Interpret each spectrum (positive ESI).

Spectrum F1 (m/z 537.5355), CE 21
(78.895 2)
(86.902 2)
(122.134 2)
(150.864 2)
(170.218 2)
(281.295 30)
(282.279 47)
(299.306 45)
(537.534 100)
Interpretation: Likely N-[2-(hexadecanoylamino)ethyl]hexadecanamide, CCCCCCCCCCCCCCCC(=O)NCCNC(=O)CCCCCCCCCCCCCCC or a close isomer (C34H68N2O2, [M+H]+). Class: Fatty Acyls. Estimated probability 0.71. RT = 13.9 min.
Annotated peaks: 537.534 = precursor; 299.306 = C18H39N2O+; 282.279 = C18H36NO+; 281.295 = C18H37N2+
Chance of each structure for C34H68N2O2 [M+H]+: 0.71 N-[2-(hexadecanoylamino)ethyl]hexadecanamide, CCCCCCCCCCCCCCCC(=O)NCCNC(=O)CCCCCCCCCCCCCCC; 0.04 2-hexyl-N-[2-(2-hexyldecanoylamino)ethyl]decanamide, CCCCCCCCC(CCCCCC)C(=O)NCCNC(=O)C(CCCCCC)CCCCCCCC; 0.25 not listed

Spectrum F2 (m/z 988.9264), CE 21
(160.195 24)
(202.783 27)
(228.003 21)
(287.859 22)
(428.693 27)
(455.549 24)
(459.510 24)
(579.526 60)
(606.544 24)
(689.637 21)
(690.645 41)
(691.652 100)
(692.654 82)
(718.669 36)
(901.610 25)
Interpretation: The ion is C63H122NO6+. RT = 13.9 min

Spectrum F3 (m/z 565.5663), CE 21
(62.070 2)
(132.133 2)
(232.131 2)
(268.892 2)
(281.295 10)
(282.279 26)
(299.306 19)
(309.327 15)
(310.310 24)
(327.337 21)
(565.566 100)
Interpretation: Likely N-[2-(hexadecanoylamino)ethyl]octadecanamide, CCCCCCCCCCCCCCCCCC(=O)NCCNC(=O)CCCCCCCCCCCCCCC or a close isomer (C36H72N2O2, [M+H]+). Class: Fatty Acyls. Estimated probability 0.72. RT = 13.9 min.
Annotated peaks: 565.566 = precursor; 327.337 = C20H43N2O+; 310.310 = C20H40NO+; 309.327 = C20H41N2+; 299.306 = C18H39N2O+; 282.279 = C18H36NO+; 281.295 = C18H37N2+
Chance of each structure for C36H72N2O2 [M+H]+: 0.72 N-[2-(hexadecanoylamino)ethyl]octadecanamide, CCCCCCCCCCCCCCCCCC(=O)NCCNC(=O)CCCCCCCCCCCCCCC; 0.28 not listed

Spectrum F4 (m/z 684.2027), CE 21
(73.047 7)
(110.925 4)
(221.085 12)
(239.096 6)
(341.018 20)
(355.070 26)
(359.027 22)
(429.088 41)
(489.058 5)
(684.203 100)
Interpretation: Likely siloxane background ion. Estimated probability 0.95. RT = 13.9 min

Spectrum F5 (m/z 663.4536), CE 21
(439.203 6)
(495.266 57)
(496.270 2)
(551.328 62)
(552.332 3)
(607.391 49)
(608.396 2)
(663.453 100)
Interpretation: [M+H]+ of C42H63O4P, probably Tris(2,4-di-tert-butylphenyl)phosphate, CC(C)(C)c1ccc(OP(=O)(Oc2ccc(C(C)(C)C)cc2C(C)(C)C)Oc2ccc(C(C)(C)C)cc2C(C)(C)C)c(C(C)(C)C)c1. Class: Organic phosphoric acids and derivatives. Estimated probability 0.81. RT = 13.9 min.
Annotated peaks: 663.453 = precursor; 607.391 = C38H56O4P+ (loss of C4H8); 551.328 = C34H48O4P+; 495.266 = C30H40O4P+; 439.203 = C26H32O4P+
Chance of each structure for C42H63O4P [M+H]+: 0.81 Tris(2,4-di-tert-butylphenyl)phosphate, CC(C)(C)c1ccc(OP(=O)(Oc2ccc(C(C)(C)C)cc2C(C)(C)C)Oc2ccc(C(C)(C)C)cc2C(C)(C)C)c(C(C)(C)C)c1; 0.19 not listed

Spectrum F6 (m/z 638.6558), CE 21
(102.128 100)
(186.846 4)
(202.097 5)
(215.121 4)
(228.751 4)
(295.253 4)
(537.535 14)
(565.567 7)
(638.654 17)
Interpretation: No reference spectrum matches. Candidate ion formulas, none certain: C40H84N3O2+ (score 0.29, explains 62%). RT = 13.9 min

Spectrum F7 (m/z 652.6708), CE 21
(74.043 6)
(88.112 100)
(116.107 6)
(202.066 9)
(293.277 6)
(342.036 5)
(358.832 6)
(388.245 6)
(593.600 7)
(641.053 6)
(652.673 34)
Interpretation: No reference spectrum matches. Candidate ion formulas, none certain: C41H86N3O2+ (score 0.16, explains 47%). RT = 13.9 min

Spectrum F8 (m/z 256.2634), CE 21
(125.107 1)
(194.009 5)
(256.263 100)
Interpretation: The ion is C16H34NO+. May be an in-source fragment. RT = 13.9 min

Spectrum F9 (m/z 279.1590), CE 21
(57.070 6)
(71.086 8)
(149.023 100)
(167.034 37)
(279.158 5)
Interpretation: Tentatively MEHP, CCCCC(CC)COC(=O)c1ccccc1C(=O)O (C16H22O4, [M+H]+). Class: Benzene and substituted derivatives. Estimated probability 0.67. RT = 13.9 min.
Annotated peaks: 279.158 = precursor; 167.034 = C8H7O4+; 149.023 = C8H5O3+; 71.086 = C5H11+; 57.070 = C4H9+
Chance of each structure for C16H22O4 [M+H]+: 0.67 MEHP, CCCCC(CC)COC(=O)c1ccccc1C(=O)O; 0.04 Octyl hydrogen phthalate, CCCCCCCCOC(=O)c1ccccc1C(=O)O; 0.29 not listed

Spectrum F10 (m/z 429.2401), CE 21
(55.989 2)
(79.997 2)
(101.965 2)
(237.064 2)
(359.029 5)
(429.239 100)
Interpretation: Likely siloxane background ion. A better scan would help confirm this. Estimated probability 0.93. RT = 13.9 min

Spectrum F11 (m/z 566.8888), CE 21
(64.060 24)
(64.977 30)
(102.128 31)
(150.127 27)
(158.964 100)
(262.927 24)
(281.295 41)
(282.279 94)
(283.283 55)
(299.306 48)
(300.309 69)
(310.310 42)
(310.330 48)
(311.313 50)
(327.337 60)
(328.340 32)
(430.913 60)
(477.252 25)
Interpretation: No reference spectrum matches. No formula scored well. RT = 14.0 min

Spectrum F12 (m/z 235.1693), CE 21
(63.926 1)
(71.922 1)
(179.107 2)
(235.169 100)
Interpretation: Best ion formula, uncertain: C15H23O2+. RT = 14.0 min

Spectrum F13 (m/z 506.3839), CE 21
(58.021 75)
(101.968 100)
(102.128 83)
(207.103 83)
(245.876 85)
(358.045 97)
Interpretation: Best ion formula, uncertain: C30H52NO5+. A better scan would help confirm this. Much of the strong signal is not assigned to this ion. RT = 14.0 min

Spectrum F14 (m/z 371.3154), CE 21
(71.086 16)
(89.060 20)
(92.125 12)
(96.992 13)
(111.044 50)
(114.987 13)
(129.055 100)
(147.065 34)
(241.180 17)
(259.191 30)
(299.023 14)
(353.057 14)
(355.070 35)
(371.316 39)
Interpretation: [M+H]+ of C22H42O4, probably Di(2-ethylhexyl) adipate, CCCCC(CC)COC(=O)CCCCC(=O)OCC(CC)CCCC. Class: Fatty Acyls. Estimated probability 0.87. RT = 14.0 min.
Annotated peaks: 371.316 = precursor; 259.191 = C14H27O4+ (piece *OC(=O)CCCCC(=O)OCC(CC)CCCC); 241.180 = C14H25O3+ (piece *C(=O)CCCCC(=O)OCC(CC)CCCC); 147.065 = C6H11O4+; 129.055 = C6H9O3+; 111.044 = C6H7O2+; 71.086 = C5H11+
Chance of each structure for C22H42O4 [M+H]+: 0.87 Di(2-ethylhexyl) adipate, CCCCC(CC)COC(=O)CCCCC(=O)OCC(CC)CCCC; 0.03 Dioctyl adipate, CCCCCCCCOC(=O)CCCCC(=O)OCCCCCCCC; 0.10 not listed

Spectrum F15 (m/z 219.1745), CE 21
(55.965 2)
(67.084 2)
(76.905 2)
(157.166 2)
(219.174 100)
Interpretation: Best ion formula, uncertain: C15H23O+. A better scan would help confirm this. RT = 14.0 min

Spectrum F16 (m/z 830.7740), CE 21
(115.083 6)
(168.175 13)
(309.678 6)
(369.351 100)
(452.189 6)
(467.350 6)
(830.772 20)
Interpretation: A weak lead: CE 30:4, C57H96O2, [M+NH4]+. Estimated probability 0.57. RT = 14.0 min.
Annotated peaks: 830.772 = precursor; 369.351 = C27H45+; 168.175 = C11H22N+

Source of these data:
Sample origin: Homo sapiens; human cytomegalovirus
Mass spectrometer: Thermo Orbitrap Exploris 240
Material: cultured primary fibroblast cells
Time: 72 hours post infection
Method: positive mode, reversed phase C18
Treatment: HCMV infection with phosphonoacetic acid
Dose: 100 ug/mL
Strain: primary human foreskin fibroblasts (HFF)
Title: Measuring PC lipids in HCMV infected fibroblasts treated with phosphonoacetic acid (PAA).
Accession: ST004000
